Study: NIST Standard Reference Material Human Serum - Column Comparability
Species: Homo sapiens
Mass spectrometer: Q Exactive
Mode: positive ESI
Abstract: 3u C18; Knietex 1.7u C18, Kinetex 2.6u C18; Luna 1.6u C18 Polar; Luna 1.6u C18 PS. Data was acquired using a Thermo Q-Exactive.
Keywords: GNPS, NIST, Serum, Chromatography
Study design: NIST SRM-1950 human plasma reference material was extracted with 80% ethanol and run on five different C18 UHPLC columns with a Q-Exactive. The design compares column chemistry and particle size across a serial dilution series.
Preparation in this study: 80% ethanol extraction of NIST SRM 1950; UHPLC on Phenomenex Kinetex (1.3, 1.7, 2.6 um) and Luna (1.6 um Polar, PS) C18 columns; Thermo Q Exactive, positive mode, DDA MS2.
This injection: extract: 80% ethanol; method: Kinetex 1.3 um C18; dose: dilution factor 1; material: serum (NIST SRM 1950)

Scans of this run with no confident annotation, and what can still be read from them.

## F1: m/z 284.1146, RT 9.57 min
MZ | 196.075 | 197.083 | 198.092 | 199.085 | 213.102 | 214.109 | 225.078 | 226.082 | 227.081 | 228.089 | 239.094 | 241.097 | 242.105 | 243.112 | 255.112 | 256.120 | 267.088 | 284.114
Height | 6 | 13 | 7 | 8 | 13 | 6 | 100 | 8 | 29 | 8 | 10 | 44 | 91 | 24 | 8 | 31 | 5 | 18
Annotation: Likely formula C14H13N5O2 ([M+H]+, ion C14H14N5O2+).

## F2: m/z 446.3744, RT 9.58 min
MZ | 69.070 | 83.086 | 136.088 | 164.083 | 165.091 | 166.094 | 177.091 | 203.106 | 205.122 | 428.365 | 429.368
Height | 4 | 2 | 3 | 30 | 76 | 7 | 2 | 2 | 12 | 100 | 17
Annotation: Ranked ion formulas (unconfirmed): C27H48N3O2+, score 0.80. Top candidate: [M+H]+ of C27H47N3O2. Under C27H48N3O2+: peaks explained: 428.365 C27H46N3O+, 205.122 C13H17O2+, 165.091 C10H13O2+, 69.070 C5H9+. Mass differences fit H2O to 428.365.

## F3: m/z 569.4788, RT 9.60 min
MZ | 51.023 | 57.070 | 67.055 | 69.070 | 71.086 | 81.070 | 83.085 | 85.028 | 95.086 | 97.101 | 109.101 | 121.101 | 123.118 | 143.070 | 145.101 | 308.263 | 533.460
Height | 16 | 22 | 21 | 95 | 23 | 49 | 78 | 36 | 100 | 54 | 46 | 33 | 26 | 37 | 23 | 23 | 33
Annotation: Ranked ion formulas (unconfirmed): C34H65O6+, score 0.29; C33H66N2O3P+, score 0.15. Mass differences fit 2 H2O to 533.460. Small ions: 145.101 C11H13+, 143.070 C7H11O3+, 121.101 C9H13+, 109.101 C8H13+, 97.101 C7H13+, 95.086 C7H11+, 85.028 C4H5O2+, 83.085 C6H11+, 81.070 C6H9+, 71.086 C5H11+, 69.070 C5H9+, 67.055 C5H7+, 57.070 C4H9+, 51.023 C4H3+.

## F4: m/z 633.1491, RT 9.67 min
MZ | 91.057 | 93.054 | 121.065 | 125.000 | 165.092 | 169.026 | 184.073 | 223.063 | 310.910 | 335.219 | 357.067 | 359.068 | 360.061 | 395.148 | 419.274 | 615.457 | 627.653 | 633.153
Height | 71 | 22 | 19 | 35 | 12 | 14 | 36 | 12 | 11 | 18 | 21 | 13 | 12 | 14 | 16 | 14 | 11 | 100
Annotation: Small ions: 121.065 C8H9O+, 93.054 C3H9O3+.

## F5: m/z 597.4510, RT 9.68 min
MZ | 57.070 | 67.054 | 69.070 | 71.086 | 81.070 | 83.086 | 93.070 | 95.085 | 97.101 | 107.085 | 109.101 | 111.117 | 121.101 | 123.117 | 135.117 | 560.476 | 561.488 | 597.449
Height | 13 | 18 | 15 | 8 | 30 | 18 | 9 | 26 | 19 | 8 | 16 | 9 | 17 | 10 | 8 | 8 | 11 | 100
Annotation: Ranked ion formulas (unconfirmed): C38H61O5+, score 0.74. Under C38H61O5+: peaks explained: 135.117 C10H15+, 123.117 C9H15+, 121.101 C9H13+, 111.117 C8H15+, 109.101 C8H13+, 107.085 C8H11+, 97.101 C7H13+, 95.085 C7H11+, 93.070 C7H9+, 83.086 C6H11+, 81.070 C6H9+, 71.086 C5H11+, 69.070 C5H9+, 67.054 C5H7+, 57.070 C4H9+.

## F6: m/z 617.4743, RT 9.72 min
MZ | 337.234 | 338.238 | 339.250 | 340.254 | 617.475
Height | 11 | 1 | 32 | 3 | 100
ann | C18H34NaO4+ | - | C18H36NaO4+ | - | precursor
Annotation: Tentative composition C36H66NaO6+. Confidence 0.68.

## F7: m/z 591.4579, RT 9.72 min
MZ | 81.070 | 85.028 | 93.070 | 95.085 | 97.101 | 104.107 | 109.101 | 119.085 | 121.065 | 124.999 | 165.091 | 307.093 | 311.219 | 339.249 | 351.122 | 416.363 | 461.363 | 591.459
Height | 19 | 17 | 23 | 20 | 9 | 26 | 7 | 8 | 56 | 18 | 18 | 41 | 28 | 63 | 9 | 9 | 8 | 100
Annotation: Small ions: 121.065 C8H9O+, 119.085 C9H11+, 109.101 C8H13+, 104.107 C5H14NO+, 97.101 C7H13+, 95.085 C7H11+, 93.070 C7H9+, 85.028 C4H5O2+, 81.070 C6H9+. Commonly read as 104.107 (choline), though other structures fit.

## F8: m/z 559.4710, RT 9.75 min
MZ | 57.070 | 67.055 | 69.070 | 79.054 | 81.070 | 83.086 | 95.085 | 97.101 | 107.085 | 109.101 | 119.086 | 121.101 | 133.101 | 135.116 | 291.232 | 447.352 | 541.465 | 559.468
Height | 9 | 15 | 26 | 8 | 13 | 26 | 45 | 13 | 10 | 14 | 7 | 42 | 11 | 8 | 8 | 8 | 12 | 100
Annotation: Ranked ion formulas (unconfirmed): C36H63O4+, score 0.82. Top candidate: [M+H]+ of C36H62O4. Under C36H63O4+: fragment formulas: 291.232 C19H31O2+, 135.116 C10H15+, 133.101 C10H13+, 121.101 C9H13+, 119.086 C9H11+, 109.101 C8H13+, 107.085 C8H11+, 97.101 C7H13+, 95.085 C7H11+, 83.086 C6H11+, 81.070 C6H9+, 79.054 C6H7+, 69.070 C5H9+, 67.055 C5H7+, 57.070 C4H9+.
